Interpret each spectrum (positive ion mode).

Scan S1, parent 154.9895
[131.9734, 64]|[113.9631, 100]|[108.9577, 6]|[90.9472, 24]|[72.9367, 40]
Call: Likely inorganic or metal-containing ion. Confidence 0.80. Retention time: 0.9 min.

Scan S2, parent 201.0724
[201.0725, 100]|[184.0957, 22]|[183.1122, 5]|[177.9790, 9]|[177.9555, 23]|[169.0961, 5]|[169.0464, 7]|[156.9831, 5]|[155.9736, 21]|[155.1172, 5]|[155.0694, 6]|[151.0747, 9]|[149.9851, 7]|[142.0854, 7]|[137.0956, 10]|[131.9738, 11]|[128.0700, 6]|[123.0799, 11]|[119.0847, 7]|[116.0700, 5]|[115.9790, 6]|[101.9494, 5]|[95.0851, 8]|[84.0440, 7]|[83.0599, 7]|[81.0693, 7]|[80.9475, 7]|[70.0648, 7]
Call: Losses from the precursor: CH4O to 169.0464. Fragments with one fitting formula: 128.0700 C6H10NO2+, 84.0440 C4H6NO+, 83.0599 C4H7N2+, 70.0648 C4H8N+. Possible markers: 84.0440 (glutamate or glutamine fragment), 70.0648 (proline immonium). No formula scored well. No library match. Retention time: 1.0 min.

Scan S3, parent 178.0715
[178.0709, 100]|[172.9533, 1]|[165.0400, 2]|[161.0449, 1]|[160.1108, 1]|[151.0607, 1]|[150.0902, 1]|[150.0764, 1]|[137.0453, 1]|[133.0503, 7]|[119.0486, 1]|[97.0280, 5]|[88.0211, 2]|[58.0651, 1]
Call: Likely formula C7H7N5O ([M+H]+, ion C7H8N5O+). Retention time: 1.0 min.

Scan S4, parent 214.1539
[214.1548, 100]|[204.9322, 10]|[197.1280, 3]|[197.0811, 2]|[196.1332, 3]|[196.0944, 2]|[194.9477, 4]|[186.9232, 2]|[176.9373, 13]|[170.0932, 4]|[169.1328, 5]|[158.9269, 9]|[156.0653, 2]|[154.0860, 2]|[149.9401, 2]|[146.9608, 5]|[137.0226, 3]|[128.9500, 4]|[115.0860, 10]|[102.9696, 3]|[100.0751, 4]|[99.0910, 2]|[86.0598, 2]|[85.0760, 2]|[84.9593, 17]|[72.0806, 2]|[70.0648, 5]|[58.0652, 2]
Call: Ion formula probably C10H20N3O2+. The call may need more than this one scan. Retention time: 0.9 min.

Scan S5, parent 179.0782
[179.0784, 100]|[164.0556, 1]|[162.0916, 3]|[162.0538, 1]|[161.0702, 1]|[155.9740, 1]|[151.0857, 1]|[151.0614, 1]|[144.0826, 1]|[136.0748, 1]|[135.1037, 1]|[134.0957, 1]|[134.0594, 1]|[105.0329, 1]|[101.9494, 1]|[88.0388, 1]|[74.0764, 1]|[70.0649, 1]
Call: Composition C7H12N2NaO2+; not identified further. This ion alone may not settle the call. Retention time: 1.1 min.

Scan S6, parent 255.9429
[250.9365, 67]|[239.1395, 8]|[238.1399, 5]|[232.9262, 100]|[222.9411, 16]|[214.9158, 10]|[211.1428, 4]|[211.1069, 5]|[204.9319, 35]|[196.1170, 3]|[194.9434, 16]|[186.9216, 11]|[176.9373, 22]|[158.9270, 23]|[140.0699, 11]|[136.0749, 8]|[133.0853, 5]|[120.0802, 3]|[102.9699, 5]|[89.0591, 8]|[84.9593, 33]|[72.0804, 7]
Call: Likely inorganic or metal-containing ion. Confidence 0.80. Retention time: 1.1 min.

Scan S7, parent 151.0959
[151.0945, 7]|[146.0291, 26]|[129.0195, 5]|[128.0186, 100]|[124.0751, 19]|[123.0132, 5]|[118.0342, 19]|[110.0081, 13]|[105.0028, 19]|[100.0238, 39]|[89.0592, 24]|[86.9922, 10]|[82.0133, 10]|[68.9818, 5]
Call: Composition C6H15O4+; not identified further. Some main peaks are unassigned, so the spectrum may be mixed. Retention time: 1.1 min.

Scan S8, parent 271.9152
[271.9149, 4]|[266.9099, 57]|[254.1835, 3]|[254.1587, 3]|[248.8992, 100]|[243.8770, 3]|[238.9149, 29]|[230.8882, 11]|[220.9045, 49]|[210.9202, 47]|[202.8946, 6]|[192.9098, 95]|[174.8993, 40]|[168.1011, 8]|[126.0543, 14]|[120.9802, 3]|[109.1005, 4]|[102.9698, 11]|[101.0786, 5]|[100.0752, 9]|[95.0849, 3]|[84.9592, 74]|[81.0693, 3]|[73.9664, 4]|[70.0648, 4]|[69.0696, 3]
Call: Likely inorganic or metal-containing ion. Confidence 0.80. Retention time: 1.1 min.

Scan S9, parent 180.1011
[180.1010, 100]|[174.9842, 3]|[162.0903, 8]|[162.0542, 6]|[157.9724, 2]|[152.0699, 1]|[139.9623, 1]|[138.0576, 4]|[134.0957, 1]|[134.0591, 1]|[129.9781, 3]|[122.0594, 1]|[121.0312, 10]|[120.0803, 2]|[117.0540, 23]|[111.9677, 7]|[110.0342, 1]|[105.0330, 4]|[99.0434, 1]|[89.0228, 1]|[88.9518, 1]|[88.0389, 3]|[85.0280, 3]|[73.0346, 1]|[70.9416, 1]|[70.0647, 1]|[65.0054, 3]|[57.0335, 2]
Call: Likely formula C10H13NO2 ([M+H]+, ion C10H14NO2+). Retention time: 1.0 min.

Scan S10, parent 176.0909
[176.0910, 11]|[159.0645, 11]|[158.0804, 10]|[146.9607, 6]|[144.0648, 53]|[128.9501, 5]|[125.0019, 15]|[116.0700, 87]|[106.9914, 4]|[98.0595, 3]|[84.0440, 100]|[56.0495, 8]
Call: [M+H]+ of C7H13NO4; best candidate, uncertain: dimethyl 2-aminopentanedioate, COC(=O)CCC(N)C(=O)OC. Confidence 0.69. Retention time: 1.1 min.
Possible structures for C7H13NO4 [M+H]+ (probability): dimethyl 2-aminopentanedioate, COC(=O)CCC(N)C(=O)OC (69%) | not listed (31%)
Peak assignments: 176.0910 = precursor | 159.0645 = C7H11O4+ (loss of NH3) | 158.0804 = C7H12NO3+ (loss of H2O) | 144.0648 = C6H10NO3+ (loss of CH4O) | 116.0700 = C5H10NO2+ (loss of C2H4O2) | 84.0440 = C4H6NO+ (loss of C3H8O3) | 56.0495 = C3H6N+

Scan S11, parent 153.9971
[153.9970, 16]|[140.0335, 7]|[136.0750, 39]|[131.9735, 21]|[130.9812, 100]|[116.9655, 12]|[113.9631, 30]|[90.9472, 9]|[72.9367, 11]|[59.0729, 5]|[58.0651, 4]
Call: Likely inorganic or metal-containing ion. Confidence 0.80. Retention time: 1.0 min.

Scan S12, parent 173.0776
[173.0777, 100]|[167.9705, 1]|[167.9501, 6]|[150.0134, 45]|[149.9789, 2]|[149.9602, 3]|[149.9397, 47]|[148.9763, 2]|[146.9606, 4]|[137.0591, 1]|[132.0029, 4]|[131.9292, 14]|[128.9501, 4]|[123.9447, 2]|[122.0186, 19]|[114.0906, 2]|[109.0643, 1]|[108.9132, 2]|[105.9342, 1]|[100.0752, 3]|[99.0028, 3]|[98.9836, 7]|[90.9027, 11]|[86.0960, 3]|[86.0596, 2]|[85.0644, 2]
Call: Likely inorganic or metal-containing ion. This scan alone may not settle the call. Confidence 0.78. Retention time: 1.1 min.

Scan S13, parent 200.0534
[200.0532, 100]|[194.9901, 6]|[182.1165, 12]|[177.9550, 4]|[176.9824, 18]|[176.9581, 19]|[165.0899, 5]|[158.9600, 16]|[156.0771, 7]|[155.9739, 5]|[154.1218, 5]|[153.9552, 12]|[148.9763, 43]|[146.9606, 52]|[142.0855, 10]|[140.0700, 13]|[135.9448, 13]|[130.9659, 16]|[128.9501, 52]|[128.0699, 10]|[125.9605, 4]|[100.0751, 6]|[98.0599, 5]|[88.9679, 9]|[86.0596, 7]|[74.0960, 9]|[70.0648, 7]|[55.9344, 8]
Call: Composition C7H7N5NaO+; not identified further. This ion alone may not settle the call. Some main peaks are unassigned, so the spectrum may be mixed. Retention time: 1.0 min.

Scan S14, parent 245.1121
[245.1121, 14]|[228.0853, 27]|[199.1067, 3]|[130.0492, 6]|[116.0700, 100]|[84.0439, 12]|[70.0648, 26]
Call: [M+H]+ of C10H16N2O5; best candidate, uncertain: gamma-Glutamylproline, NC(CCC(=O)N1CCCC1C(=O)O)C(=O)O. Class: Carboxylic acids and derivatives. Confidence 0.62. Retention time: 0.9 min.
Possible structures for C10H16N2O5 [M+H]+ (probability): gamma-Glutamylproline, NC(CCC(=O)N1CCCC1C(=O)O)C(=O)O (62%) | Glu-Pro, NC(CCC(=O)O)C(=O)N1CCCC1C(=O)O (4%) | not listed (34%)
Peak assignments: 245.1121 = precursor | 228.0853 = C10H14NO5+ (loss of NH3) | 130.0492 = C5H8NO3+ | 116.0700 = C5H10NO2+ | 84.0439 = C4H6NO+ | 70.0648 = C4H8N+

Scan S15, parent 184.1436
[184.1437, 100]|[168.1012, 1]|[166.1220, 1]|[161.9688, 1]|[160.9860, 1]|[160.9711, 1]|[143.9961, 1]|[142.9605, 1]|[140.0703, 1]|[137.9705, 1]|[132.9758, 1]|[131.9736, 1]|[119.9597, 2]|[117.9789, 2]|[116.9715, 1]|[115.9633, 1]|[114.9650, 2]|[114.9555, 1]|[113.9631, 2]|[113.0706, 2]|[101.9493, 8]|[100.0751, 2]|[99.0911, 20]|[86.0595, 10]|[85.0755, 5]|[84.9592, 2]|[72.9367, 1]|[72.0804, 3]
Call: Ion formula probably C9H18N3O+. The call may need more than this one scan. Confidence 0.83. Retention time: 0.9 min.
Peak assignments: 184.1437 = precursor | 113.0706 = C5H9N2O+ (loss of C4H9N) | 100.0751 = C5H10NO+ (loss of C4H8N2) | 99.0911 = C5H11N2+ (loss of C4H7NO) | 86.0595 = C4H8NO+ (loss of C5H10N2) | 85.0755 = C4H9N2+ (loss of C5H9NO) | 72.0804 = C4H10N+

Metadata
Source given for the study: environmental samples
Study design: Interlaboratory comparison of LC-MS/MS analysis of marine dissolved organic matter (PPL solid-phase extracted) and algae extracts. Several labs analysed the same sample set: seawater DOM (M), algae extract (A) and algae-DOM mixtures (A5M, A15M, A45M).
Method: laboratory 30
Material: algae extract
Extract: PPL solid-phase extraction
Title: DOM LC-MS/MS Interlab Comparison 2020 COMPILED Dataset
